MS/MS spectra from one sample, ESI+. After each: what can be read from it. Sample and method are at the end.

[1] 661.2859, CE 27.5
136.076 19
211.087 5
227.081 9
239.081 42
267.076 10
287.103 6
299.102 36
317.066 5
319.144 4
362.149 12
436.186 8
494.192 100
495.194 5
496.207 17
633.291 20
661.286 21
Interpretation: Mass differences fit CO to 633.291. Small ions: 136.076 C8H10NO+. Often a marker: 136.076 (tyrosine immonium); isomers are possible.

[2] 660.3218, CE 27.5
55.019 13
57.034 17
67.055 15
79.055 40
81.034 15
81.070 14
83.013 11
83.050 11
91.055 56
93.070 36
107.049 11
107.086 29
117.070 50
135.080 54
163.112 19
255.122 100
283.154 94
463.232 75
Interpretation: Likely formula C31H46O14 ([M+NH4]+, ion C31H50NO14+). Confidence 0.78.
Fragment ions: m/z 463.232 C25H35O8+ | m/z 283.154 C15H23O5+ | m/z 255.122 C13H19O5+ | m/z 163.112 C11H15O+ | m/z 135.080 C9H11O+ | m/z 117.070 C9H9+ | m/z 107.086 C8H11+ | m/z 107.049 C7H7O+ | m/z 93.070 C7H9+ | m/z 91.055 C7H7+ | m/z 83.050 C5H7O+ | m/z 83.013 C4H3O2+ | m/z 81.070 C6H9+ | m/z 81.034 C5H5O+ | m/z 79.055 C6H7+ | m/z 67.055 C5H7+ | m/z 57.034 C3H5O+ | m/z 55.019 C3H3O+

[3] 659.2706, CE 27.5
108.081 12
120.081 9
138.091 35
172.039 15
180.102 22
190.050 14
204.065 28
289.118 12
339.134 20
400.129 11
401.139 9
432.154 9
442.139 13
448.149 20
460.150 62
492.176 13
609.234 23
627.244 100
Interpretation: Likely formula C35H38N4O9 ([M+H]+, ion C35H39N4O9+). Confidence 0.77.
Fragment ions: m/z 627.244 C34H35N4O8+ | m/z 609.234 C34H33N4O7+ | m/z 492.176 C26H26N3O7+ | m/z 460.150 C25H22N3O6+ | m/z 448.149 C21H24N2O9+• | m/z 442.139 C22H22N2O8+• | m/z 401.139 C25H21O5+ | m/z 400.129 C23H18N3O4+ | m/z 339.134 C19H19N2O4+ | m/z 289.118 C15H17N2O4+ | m/z 204.065 C11H10NO3+ | m/z 190.050 C10H8NO3+ | m/z 180.102 C10H14NO2+ | m/z 172.039 C10H6NO2+ | m/z 138.091 C8H12NO+ | m/z 120.081 C8H10N+ | m/z 108.081 C7H10N+

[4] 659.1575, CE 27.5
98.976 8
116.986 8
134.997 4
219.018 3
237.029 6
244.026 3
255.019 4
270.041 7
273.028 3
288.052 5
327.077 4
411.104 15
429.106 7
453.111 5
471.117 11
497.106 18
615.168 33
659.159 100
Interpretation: Mass differences fit CO2 to 615.168, C6H10O5 to 497.106.

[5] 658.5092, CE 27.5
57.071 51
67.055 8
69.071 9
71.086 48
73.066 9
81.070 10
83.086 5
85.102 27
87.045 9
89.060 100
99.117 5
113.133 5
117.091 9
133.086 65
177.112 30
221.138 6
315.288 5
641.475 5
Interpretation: Tentatively C13-Alcohol-10-ethoxylate, CCCCCCCCCCCCCOCCOCCOCCOCCOCCOCCOCCOCCOCCOCCO or a related isomer (C33H68O11, [M+NH4]+). Confidence 0.52.
Fragment ions: m/z 221.138 C10H21O5+ | m/z 177.112 C8H17O4+ | m/z 133.086 C6H13O3+ | m/z 117.091 C6H13O2+ | m/z 113.133 C8H17+ | m/z 99.117 C7H15+ | m/z 89.060 C4H9O2+ | m/z 87.045 C4H7O2+ | m/z 85.102 C6H13+ | m/z 83.086 C6H11+ | m/z 81.070 C6H9+ | m/z 73.066 C4H9O+ | m/z 71.086 C5H11+ | m/z 69.071 C5H9+ | m/z 67.055 C5H7+ | m/z 57.071 C4H9+
Chance of each structure for C33H68O11 [M+NH4]+: C13-Alcohol-10-ethoxylate, CCCCCCCCCCCCCOCCOCCOCCOCCOCCOCCOCCOCCOCCOCCO (0.38) | CC(C)CCCCCCCCCCOCCOCCOCCOCCOCCOCCOCCOCCOCCOCCO (0.04) | not listed (0.58)

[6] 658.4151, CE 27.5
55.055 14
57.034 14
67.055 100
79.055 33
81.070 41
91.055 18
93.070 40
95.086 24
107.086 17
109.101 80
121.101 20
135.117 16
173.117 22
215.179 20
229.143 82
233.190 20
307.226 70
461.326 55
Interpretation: Likely formula C34H56O11 ([M+NH4]+, ion C34H60NO11+). Confidence 0.84.
Fragment ions: m/z 461.326 C28H45O5+ | m/z 307.226 C19H31O3+ | m/z 233.190 C16H25O+ | m/z 229.143 C12H21O4+ | m/z 215.179 C16H23+ | m/z 173.117 C9H17O3+ | m/z 135.117 C10H15+ | m/z 121.101 C9H13+ | m/z 109.101 C8H13+ | m/z 107.086 C8H11+ | m/z 95.086 C7H11+ | m/z 93.070 C7H9+ | m/z 91.055 C7H7+ | m/z 81.070 C6H9+ | m/z 79.055 C6H7+ | m/z 67.055 C5H7+ | m/z 57.034 C3H5O+ | m/z 55.055 C4H7+

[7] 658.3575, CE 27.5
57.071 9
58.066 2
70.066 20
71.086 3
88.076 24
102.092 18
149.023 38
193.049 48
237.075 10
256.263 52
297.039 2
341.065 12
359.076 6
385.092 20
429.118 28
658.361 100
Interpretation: Tentative formulas, best first: C36H52NO10+ 0.88. Under C36H52NO10+: peaks explained: 429.118 C22H21O9+, 385.092 C20H17O8+, 359.076 C18H15O8+, 341.065 C18H13O7+, 256.263 C16H34NO+, 237.075 C12H13O5+, 193.049 C10H9O4+, 149.023 C8H5O3+, 102.092 C5H12NO+, 88.076 C4H10NO+, 71.086 C5H11+, 70.066 C4H8N+, 58.066 C3H8N+, 57.071 C4H9+.

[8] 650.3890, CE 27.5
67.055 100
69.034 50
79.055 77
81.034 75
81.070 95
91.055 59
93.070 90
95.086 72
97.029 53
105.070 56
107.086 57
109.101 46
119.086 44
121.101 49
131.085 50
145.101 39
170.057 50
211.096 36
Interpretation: Ion formula probably C35H56NO10+. Confidence 0.83.
Fragment ions: m/z 211.096 C11H15O4+ | m/z 170.057 C8H10O4+• | m/z 145.101 C11H13+ | m/z 131.085 C10H11+ | m/z 121.101 C9H13+ | m/z 119.086 C9H11+ | m/z 109.101 C8H13+ | m/z 107.086 C8H11+ | m/z 105.070 C8H9+ | m/z 97.029 C5H5O2+ | m/z 95.086 C7H11+ | m/z 93.070 C7H9+ | m/z 91.055 C7H7+ | m/z 81.070 C6H9+ | m/z 81.034 C5H5O+ | m/z 79.055 C6H7+ | m/z 69.034 C4H5O+ | m/z 67.055 C5H7+

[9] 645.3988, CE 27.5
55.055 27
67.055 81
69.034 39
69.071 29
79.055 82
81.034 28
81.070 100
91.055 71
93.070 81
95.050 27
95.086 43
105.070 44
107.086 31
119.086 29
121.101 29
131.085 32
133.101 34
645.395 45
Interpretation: Tentative formulas, best first: C37H57O9+ 0.72. Top candidate: [M+H]+ of C37H56O9. Under C37H57O9+: assigned ions: 133.101 C10H13+, 131.085 C10H11+, 121.101 C9H13+, 119.086 C9H11+, 107.086 C8H11+, 105.070 C8H9+, 95.086 C7H11+, 95.050 C6H7O+, 93.070 C7H9+, 91.055 C7H7+, 81.070 C6H9+, 81.034 C5H5O+, 79.055 C6H7+, 69.071 C5H9+, 69.034 C4H5O+, 67.055 C5H7+, 55.055 C4H7+.

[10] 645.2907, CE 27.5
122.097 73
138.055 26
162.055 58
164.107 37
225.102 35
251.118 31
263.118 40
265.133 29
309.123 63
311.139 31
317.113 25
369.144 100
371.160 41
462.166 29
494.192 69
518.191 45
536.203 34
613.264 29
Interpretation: Small ions: 164.107 C10H14NO+, 138.055 C7H8NO2+, 122.097 C8H12N+.

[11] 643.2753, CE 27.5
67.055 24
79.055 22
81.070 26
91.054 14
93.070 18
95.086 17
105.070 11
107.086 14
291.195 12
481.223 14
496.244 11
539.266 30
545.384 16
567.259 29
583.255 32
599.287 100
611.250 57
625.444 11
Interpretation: Mass differences fit CH4O to 611.250, CO2 to 599.287, C2H4O2 to 583.255, C6H10O5 to 481.223. Small ions: 107.086 C8H11+, 105.070 C8H9+, 95.086 C7H11+, 93.070 C7H9+, 91.054 C7H7+, 81.070 C6H9+. Tentative formulas, best first: C35H39N4O8+ 0.22.

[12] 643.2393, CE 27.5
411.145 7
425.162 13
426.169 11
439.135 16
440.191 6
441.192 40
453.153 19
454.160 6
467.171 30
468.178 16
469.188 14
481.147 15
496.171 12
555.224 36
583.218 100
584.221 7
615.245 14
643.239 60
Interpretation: Likely formula C34H34N4O9 ([M+H]+, ion C34H35N4O9+). Confidence 0.79.
Fragment ions: m/z 643.239 precursor | m/z 615.245 C33H35N4O8+ | m/z 583.218 C32H31N4O7+ | m/z 555.224 C31H31N4O6+ | m/z 496.171 C25H26N3O8+ | m/z 469.188 C27H25N4O4+ | m/z 453.153 C23H23N3O7+• | m/z 425.162 C25H21N4O3+

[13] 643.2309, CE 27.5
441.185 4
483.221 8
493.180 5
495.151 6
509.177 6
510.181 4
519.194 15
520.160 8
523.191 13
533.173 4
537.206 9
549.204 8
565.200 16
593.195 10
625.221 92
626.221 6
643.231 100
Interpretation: Mass differences fit H2O to 625.221. Tentative formulas, best first: C26H40N2NaO15+ 0.09.

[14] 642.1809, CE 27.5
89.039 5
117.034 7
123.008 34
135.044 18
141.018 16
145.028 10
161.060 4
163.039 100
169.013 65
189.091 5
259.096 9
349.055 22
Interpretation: Ion formula probably C31H32NO14+. Confidence 0.86.
Fragment ions: m/z 349.055 C16H13O9+ | m/z 259.096 C15H15O4+ | m/z 189.091 C12H13O2+ | m/z 169.013 C7H5O5+ | m/z 163.039 C9H7O3+ | m/z 161.060 C10H9O2+ | m/z 145.028 C9H5O2+ | m/z 141.018 C6H5O4+ | m/z 135.044 C8H7O2+ | m/z 117.034 C8H5O+ | m/z 89.039 C7H5+

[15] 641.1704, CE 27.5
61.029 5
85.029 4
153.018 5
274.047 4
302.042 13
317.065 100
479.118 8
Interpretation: Likely formula C28H32O17 ([M+H]+, ion C28H33O17+). Class: Flavonoids. Confidence 0.99.
Fragment ions: m/z 479.118 C22H23O12+ | m/z 317.065 C16H13O7+ | m/z 302.042 C15H10O7+• | m/z 153.018 C7H5O4+ | m/z 85.029 C4H5O2+ | m/z 61.029 C2H5O2+
Chance of each structure for C28H32O17 [M+H]+: Isorhamnetin 3-gentiobioside, COc1cc(-c2oc3cc(O)cc(O)c3c(=O)c2OC2OC(COC3OC(CO)C(O)C(O)C3O)C(O)C(O)C2O)ccc1O (0.30) | Isorhamnetin 3-sophoroside, COc1cc(-c2oc3cc(O)cc(O)c3c(=O)c2OC2OC(CO)C(O)C(O)C2OC2OC(CO)C(O)C(O)C2O)ccc1O (0.09) | RH-Mpap, COc1cc(O)c2c(=O)c(OC3OC(CO)C(O)C(O)C3OC3OC(CO)C(O)C(O)C3O)c(-c3ccc(O)c(O)c3)oc2c1 (0.03) | not listed (0.58)

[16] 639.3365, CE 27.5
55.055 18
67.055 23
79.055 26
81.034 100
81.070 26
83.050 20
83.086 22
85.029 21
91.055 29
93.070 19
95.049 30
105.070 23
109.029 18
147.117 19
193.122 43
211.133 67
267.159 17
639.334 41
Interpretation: Ion formula probably C33H51O12+. Confidence 0.81.
Fragment ions: m/z 639.334 precursor | m/z 267.159 C15H23O4+ | m/z 211.133 C12H19O3+ | m/z 193.122 C12H17O2+ | m/z 147.117 C11H15+ | m/z 109.029 C6H5O2+ | m/z 105.070 C8H9+ | m/z 95.049 C6H7O+ | m/z 93.070 C7H9+ | m/z 91.055 C7H7+ | m/z 85.029 C4H5O2+ | m/z 83.086 C6H11+ | m/z 83.050 C5H7O+ | m/z 81.070 C6H9+ | m/z 81.034 C5H5O+ | m/z 79.055 C6H7+ | m/z 67.055 C5H7+ | m/z 55.055 C4H7+

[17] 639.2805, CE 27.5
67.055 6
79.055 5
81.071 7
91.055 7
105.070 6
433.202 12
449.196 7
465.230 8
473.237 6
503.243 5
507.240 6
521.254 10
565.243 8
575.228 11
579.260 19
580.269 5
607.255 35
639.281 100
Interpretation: Ion formula probably C36H39N4O7+. Confidence 0.63.
Fragment ions: m/z 639.281 precursor | m/z 607.255 C35H35N4O6+ | m/z 579.260 C34H35N4O5+ | m/z 507.240 C31H31N4O3+ | m/z 465.230 C29H29N4O2+ | m/z 449.196 C27H29O6+ | m/z 105.070 C8H9+ | m/z 91.055 C7H7+ | m/z 81.071 C6H9+ | m/z 79.055 C6H7+ | m/z 67.055 C5H7+
Chance of each structure for C36H38N4O7 [M+H]+: CCC1=C(C)C2=NC1=CC1=NC3=C(C4=NC(=CC5=NC(=C2)C(C)=C5C)C(C)C4CCC(=O)OC)C(OC)(C(=O)OC)OC(=O)C3=C1C (in silico) (0.06) | C=CC1=C(C)C2=CC3=NC(=C(C)C3=CO)C=C3NC(=C(CC(=O)OC)C4=NC(=CC1=N2)C(C)=C4C(=O)OC)C(CCC(=O)OC)C3C (0.04) | not listed (0.90)

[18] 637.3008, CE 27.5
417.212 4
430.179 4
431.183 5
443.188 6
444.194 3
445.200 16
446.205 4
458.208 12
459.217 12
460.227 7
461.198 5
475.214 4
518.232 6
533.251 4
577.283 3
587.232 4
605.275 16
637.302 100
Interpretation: Likely formula C37H40N4O6 ([M+H]+, ion C37H41N4O6+). Class: Tetrapyrroles and derivatives. Confidence 0.88.
Fragment ions: m/z 637.302 precursor | m/z 605.275 C36H37N4O5+ | m/z 475.214 C30H27N4O2+ | m/z 459.217 C29H31O5+ | m/z 458.208 C27H28N3O4+
Chance of each structure for C37H40N4O6 [M+H]+: C=CC1=C(C)C2=CC3=NC(=C(CC(=O)OC)C4=NC(=CC5=NC(=CC1=N2)C(C)=C5CC)C(C)=C4C(=O)OC)C(CCC(=O)OC)C3C (0.17) | C=Cc1c2[nH]c(c1C)C=C1NC(=C3c4[nH]c(c(C)c4C(=O)C3C(=O)OC)C=c3[nH]c(c(C=O)c3CC)=C2)C(CCC(=O)OCC)C1C (0.09) | not listed (0.74)

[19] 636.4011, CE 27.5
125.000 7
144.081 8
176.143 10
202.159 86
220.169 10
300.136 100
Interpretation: Tentative formulas, best first: C35H59NO7P+ 0.67. Top candidate: [M+H]+ of C35H58NO7P. Under C35H59NO7P+: fragment formulas: 300.136 C14H23NO4P+, 220.169 C14H22NO+, 202.159 C14H20N+, 176.143 C12H18N+, 144.081 C10H10N+, 125.000 C2H6O4P+.

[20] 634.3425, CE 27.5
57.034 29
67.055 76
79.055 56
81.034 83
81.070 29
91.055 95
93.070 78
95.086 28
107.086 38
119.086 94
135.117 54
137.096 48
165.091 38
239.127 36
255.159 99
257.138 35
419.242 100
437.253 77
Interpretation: Ion formula probably C30H52NO13+. Confidence 0.77.
Fragment ions: m/z 437.253 C24H37O7+ | m/z 257.138 C13H21O5+ | m/z 255.159 C14H23O4+ | m/z 239.127 C13H19O4+ | m/z 165.091 C10H13O2+ | m/z 137.096 C9H13O+ | m/z 135.117 C10H15+ | m/z 119.086 C9H11+ | m/z 107.086 C8H11+ | m/z 95.086 C7H11+ | m/z 93.070 C7H9+ | m/z 91.055 C7H7+ | m/z 81.070 C6H9+ | m/z 81.034 C5H5O+ | m/z 79.055 C6H7+ | m/z 67.055 C5H7+ | m/z 57.034 C3H5O+

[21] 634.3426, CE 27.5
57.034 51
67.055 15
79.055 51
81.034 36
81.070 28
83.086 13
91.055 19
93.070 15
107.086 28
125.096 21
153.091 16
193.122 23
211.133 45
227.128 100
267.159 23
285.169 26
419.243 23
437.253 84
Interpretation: Ion formula probably C30H52NO13+. Confidence 0.78.
Fragment ions: m/z 437.253 C24H37O7+ | m/z 285.169 C15H25O5+ | m/z 267.159 C15H23O4+ | m/z 227.128 C12H19O4+ | m/z 211.133 C12H19O3+ | m/z 193.122 C12H17O2+ | m/z 153.091 C9H13O2+ | m/z 125.096 C8H13O+ | m/z 107.086 C8H11+ | m/z 93.070 C7H9+ | m/z 91.055 C7H7+ | m/z 83.086 C6H11+ | m/z 81.070 C6H9+ | m/z 81.034 C5H5O+ | m/z 79.055 C6H7+ | m/z 67.055 C5H7+ | m/z 57.034 C3H5O+

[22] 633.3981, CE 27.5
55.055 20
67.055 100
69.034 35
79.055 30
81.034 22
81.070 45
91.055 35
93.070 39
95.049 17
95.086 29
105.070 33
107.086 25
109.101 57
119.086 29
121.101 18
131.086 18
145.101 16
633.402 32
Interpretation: Small ions: 145.101 C11H13+, 131.086 C10H11+, 121.101 C9H13+, 119.086 C9H11+, 109.101 C8H13+, 107.086 C8H11+, 105.070 C8H9+, 95.086 C7H11+, 95.049 C6H7O+, 93.070 C7H9+, 91.055 C7H7+, 81.070 C6H9+, 81.034 C5H5O+. Often a marker: 91.055 (benzyl or tropylium); isomers are possible.

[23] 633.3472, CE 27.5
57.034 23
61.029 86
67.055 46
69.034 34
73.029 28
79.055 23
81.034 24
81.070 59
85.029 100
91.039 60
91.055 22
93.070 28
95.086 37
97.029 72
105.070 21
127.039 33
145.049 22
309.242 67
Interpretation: Ion formula probably C31H53O13+.
Fragment ions: m/z 309.242 C19H33O3+ | m/z 145.049 C6H9O4+ | m/z 127.039 C6H7O3+ | m/z 105.070 C8H9+ | m/z 97.029 C5H5O2+ | m/z 95.086 C7H11+ | m/z 93.070 C7H9+ | m/z 91.055 C7H7+ | m/z 91.039 C3H7O3+ | m/z 85.029 C4H5O2+ | m/z 81.070 C6H9+ | m/z 81.034 C5H5O+ | m/z 79.055 C6H7+ | m/z 73.029 C3H5O2+ | m/z 69.034 C4H5O+ | m/z 67.055 C5H7+ | m/z 61.029 C2H5O2+ | m/z 57.034 C3H5O+

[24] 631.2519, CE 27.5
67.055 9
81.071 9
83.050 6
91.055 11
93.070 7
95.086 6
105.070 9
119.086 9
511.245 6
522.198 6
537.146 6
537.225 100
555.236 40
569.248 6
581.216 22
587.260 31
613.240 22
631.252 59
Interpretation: Small ions: 119.086 C9H11+, 105.070 C8H9+, 93.070 C7H9+, 91.055 C7H7+.

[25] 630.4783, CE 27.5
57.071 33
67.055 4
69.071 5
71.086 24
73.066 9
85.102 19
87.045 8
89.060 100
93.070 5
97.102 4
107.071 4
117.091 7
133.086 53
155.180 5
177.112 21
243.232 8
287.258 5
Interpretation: Tentatively CCCCCCCCCCCOCCOCCOCCOCCOCCOCCOCCOCCOCCOCCO or a related isomer (C31H64O11, [M+NH4]+). Class: Organooxygen compounds. Confidence 0.59.
Fragment ions: m/z 287.258 C17H35O3+ | m/z 243.232 C15H31O2+ | m/z 177.112 C8H17O4+ | m/z 155.180 C11H23+ | m/z 133.086 C6H13O3+ | m/z 117.091 C6H13O2+ | m/z 107.071 C4H11O3+ | m/z 97.102 C7H13+ | m/z 93.070 C7H9+ | m/z 89.060 C4H9O2+ | m/z 87.045 C4H7O2+ | m/z 85.102 C6H13+ | m/z 73.066 C4H9O+ | m/z 71.086 C5H11+ | m/z 69.071 C5H9+ | m/z 67.055 C5H7+ | m/z 57.071 C4H9+
Chance of each structure for C31H64O11 [M+NH4]+: CCCCCCCCCCCOCCOCCOCCOCCOCCOCCOCCOCCOCCOCCO (0.59) | not listed (0.41)

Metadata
Source given for the study: Oenanthe javanica
Instrument: Q Exactive
Study: Reference metabolome of Oenanthe javanica, several tissues, redundant spectra removed
